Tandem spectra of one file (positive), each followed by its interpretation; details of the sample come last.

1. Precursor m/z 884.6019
  m=185.0770;h=6
  m=184.0734;h=100 C5H15NO4P+
  m=125.0000;h=22 C2H6O4P+
  m=104.1074;h=4 C5H14NO+
  m=98.9845;h=4
  m=87.1002;h=2
  m=86.0969;h=34 C5H12N+
  m=71.0735;h=3
Best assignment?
Tentatively CCCCCC=CCC=CCCCCCCCCCC(=O)OC(COC(=O)CCCCCCC1C(O)CC(=O)C1C=CC(O)CCCCC)COP(=O)([O-])OCC[N+](C)(C)C or a related isomer (C48H86NO11P, [M+H]+). Likely class: Glycerophospholipids. Observed at 3.8 min.

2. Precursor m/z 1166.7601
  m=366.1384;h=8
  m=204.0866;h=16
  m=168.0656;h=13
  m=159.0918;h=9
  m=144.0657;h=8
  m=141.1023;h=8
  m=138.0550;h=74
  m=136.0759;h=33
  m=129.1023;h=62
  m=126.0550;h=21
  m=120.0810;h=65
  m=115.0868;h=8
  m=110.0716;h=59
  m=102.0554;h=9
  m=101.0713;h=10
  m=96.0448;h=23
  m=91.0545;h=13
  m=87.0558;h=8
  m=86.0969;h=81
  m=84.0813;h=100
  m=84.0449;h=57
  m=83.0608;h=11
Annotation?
Fragments with one fitting formula: 159.0918 C10H11N2+, 144.0657 C6H10NO3+, 120.0810 C8H10N+, 115.0868 C5H11N2O+, 110.0716 C5H8N3+, 102.0554 C4H8NO2+, 101.0713 C4H9N2O+, 96.0448 C5H6NO+, 91.0545 C7H7+, 87.0558 C3H7N2O+, 86.0969 C5H12N+, 84.0813 C5H10N+, 84.0449 C4H6NO+, 83.0608 C4H7N2+. Observed at 5.9 min.

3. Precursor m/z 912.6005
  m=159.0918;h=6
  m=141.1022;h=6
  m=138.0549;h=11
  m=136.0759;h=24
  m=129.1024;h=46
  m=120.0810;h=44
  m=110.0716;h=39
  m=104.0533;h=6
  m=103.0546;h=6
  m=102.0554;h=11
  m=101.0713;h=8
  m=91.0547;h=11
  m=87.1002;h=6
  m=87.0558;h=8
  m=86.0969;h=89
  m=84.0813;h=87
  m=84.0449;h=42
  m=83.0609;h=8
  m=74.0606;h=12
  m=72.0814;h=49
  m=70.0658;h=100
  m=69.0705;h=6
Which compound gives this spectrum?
Fragments with one fitting formula: 159.0918 C10H11N2+, 120.0810 C8H10N+, 110.0716 C5H8N3+, 103.0546 C8H7+, 102.0554 C4H8NO2+, 101.0713 C4H9N2O+, 91.0547 C7H7+, 87.0558 C3H7N2O+, 86.0969 C5H12N+, 84.0813 C5H10N+, 84.0449 C4H6NO+, 83.0609 C4H7N2+, 74.0606 C3H8NO+, 72.0814 C4H10N+, 70.0658 C4H8N+, 69.0705 C5H9+. Observed at 6.0 min.

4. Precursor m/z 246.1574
  m=231.1416;h=8
  m=206.1350;h=12
  m=205.1311;h=100 C10H18N2NaO+ loss of C2H3N
  m=178.1201;h=12 C9H17NNaO+ loss of C3H4N2
  m=131.0857;h=7 C10H11+ loss of C2H10N3NaO
  m=129.0702;h=6 C10H9+ loss of C2H12N3NaO
  m=124.0870;h=53 C6H10N3+ loss of C6H11NaO
  m=117.0701;h=8 C9H9+ loss of C3H12N3NaO
  m=109.0650;h=7 C7H9O+ loss of C5H12N3Na
  m=107.0857;h=9 C8H11+ loss of C4H10N3NaO
  m=105.0703;h=11 C8H9+ loss of C4H12N3NaO
  m=95.0859;h=9 C7H11+ loss of C5H10N3NaO
  m=93.0702;h=10 C7H9+ loss of C5H12N3NaO
  m=91.0546;h=13 C7H7+ loss of C5H14N3NaO
  m=81.0704;h=17 C6H9+ loss of C6H12N3NaO
  m=79.0548;h=13 C6H7+ loss of C6H14N3NaO
  m=72.0814;h=9 C4H10N+ loss of C8H11N2NaO
  m=69.0705;h=11 C5H9+ loss of C7H12N3NaO
  m=67.0549;h=12 C5H7+ loss of C7H14N3NaO
  m=56.9655;h=14
  m=55.0550;h=8 C4H7+ loss of C8H14N3NaO
  m=55.0186;h=6 C3H3O+ loss of C9H18N3Na
Best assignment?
Best ion formula, uncertain: C12H21N3NaO+. Another ion of the same compound would help confirm this. Observed at 2.5 min.

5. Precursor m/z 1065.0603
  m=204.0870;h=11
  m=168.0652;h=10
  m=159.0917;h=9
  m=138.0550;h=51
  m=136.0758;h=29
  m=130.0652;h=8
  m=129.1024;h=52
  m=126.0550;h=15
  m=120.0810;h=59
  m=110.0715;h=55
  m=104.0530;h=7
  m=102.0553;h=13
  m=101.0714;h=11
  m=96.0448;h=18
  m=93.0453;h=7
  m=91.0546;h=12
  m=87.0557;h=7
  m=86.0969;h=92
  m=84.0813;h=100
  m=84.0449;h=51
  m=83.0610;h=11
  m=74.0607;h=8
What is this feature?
Fragments with one fitting formula: 159.0917 C10H11N2+, 130.0652 C9H8N+, 120.0810 C8H10N+, 110.0715 C5H8N3+, 102.0553 C4H8NO2+, 101.0714 C4H9N2O+, 96.0448 C5H6NO+, 93.0453 C5H5N2+, 91.0546 C7H7+, 87.0557 C3H7N2O+, 86.0969 C5H12N+, 84.0813 C5H10N+, 84.0449 C4H6NO+, 83.0610 C4H7N2+, 74.0607 C3H8NO+. Observed at 5.9 min.

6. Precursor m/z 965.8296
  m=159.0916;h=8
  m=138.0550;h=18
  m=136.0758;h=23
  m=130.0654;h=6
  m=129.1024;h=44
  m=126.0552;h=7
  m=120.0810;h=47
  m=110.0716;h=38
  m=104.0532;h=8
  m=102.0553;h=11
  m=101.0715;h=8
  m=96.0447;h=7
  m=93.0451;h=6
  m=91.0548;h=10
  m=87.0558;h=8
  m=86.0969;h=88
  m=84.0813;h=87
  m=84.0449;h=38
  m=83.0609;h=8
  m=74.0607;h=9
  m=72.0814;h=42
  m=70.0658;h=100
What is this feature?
Fragments with one fitting formula: 159.0916 C10H11N2+, 130.0654 C9H8N+, 120.0810 C8H10N+, 110.0716 C5H8N3+, 102.0553 C4H8NO2+, 101.0715 C4H9N2O+, 96.0447 C5H6NO+, 93.0451 C5H5N2+, 91.0548 C7H7+, 87.0558 C3H7N2O+, 86.0969 C5H12N+, 84.0813 C5H10N+, 84.0449 C4H6NO+, 83.0609 C4H7N2+, 74.0607 C3H8NO+, 72.0814 C4H10N+, 70.0658 C4H8N+. Observed at 6.0 min.

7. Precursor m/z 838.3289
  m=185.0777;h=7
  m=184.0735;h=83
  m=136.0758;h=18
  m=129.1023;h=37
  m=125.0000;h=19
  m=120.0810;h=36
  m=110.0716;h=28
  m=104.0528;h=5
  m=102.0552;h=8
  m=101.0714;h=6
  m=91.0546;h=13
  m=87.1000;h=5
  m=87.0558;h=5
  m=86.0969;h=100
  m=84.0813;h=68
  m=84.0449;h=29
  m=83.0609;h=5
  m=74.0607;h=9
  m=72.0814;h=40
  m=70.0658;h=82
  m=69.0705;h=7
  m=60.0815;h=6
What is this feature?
Fragments with one fitting formula: 120.0810 C8H10N+, 110.0716 C5H8N3+, 102.0552 C4H8NO2+, 101.0714 C4H9N2O+, 91.0546 C7H7+, 87.0558 C3H7N2O+, 86.0969 C5H12N+, 84.0813 C5H10N+, 84.0449 C4H6NO+, 74.0607 C3H8NO+, 72.0814 C4H10N+, 70.0658 C4H8N+, 69.0705 C5H9+, 60.0815 C3H10N+. Observed at 5.9 min.

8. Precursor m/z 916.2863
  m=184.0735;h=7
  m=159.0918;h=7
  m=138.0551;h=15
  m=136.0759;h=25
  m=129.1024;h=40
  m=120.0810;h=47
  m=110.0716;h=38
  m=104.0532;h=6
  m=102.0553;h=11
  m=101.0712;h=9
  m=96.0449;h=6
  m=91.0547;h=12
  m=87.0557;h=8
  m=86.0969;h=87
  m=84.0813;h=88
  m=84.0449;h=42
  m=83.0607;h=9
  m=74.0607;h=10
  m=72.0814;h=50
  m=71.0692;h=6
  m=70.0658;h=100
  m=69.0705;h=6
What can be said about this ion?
Fragments with one fitting formula: 159.0918 C10H11N2+, 120.0810 C8H10N+, 110.0716 C5H8N3+, 102.0553 C4H8NO2+, 101.0712 C4H9N2O+, 96.0449 C5H6NO+, 91.0547 C7H7+, 87.0557 C3H7N2O+, 86.0969 C5H12N+, 84.0813 C5H10N+, 84.0449 C4H6NO+, 83.0607 C4H7N2+, 74.0607 C3H8NO+, 72.0814 C4H10N+, 70.0658 C4H8N+, 69.0705 C5H9+. Observed at 5.9 min.

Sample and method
Sample origin: Mus musculus
Mass spectrometer: Q Exactive
Preparation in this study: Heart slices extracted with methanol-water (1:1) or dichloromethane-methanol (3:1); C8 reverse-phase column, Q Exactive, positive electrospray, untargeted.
Extract: methanol-water (1:1)
Material: heart slices
Latitude and longitude as deposited: 35.19 N, 97.44 W
Method: C8 column, positive mode, Q Exactive
Dataset: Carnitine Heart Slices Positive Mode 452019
